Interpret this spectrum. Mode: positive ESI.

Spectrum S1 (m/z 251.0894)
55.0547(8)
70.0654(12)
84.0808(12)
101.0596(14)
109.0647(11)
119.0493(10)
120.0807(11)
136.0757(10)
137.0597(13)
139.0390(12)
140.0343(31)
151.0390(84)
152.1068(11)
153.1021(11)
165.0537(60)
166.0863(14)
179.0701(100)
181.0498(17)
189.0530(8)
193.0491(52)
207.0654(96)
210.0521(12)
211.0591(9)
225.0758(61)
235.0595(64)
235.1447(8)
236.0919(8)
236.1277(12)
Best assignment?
Small ions: 139.0390 C7H7O3+, 137.0597 C8H9O2+, 120.0807 C8H10N+, 109.0647 C7H9O+, 101.0596 C5H9O2+, 84.0808 C5H10N+, 70.0654 C4H8N+, 55.0547 C4H7+. Retention time: 0.8 min.

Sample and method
Sample origin: Homo sapiens
Acquired on: Q Exactive
Study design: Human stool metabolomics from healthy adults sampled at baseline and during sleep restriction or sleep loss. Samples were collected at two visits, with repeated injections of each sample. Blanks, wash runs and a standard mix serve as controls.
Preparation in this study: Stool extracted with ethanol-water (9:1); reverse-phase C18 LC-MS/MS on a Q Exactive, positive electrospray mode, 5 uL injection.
Run details: material: stool; method: C18 reverse phase, positive mode, Q Exactive; time: visit 2; extract: ethanol-water (9:1); treatment: sleep restriction/sleep loss
Project: ONR Primary - Stool
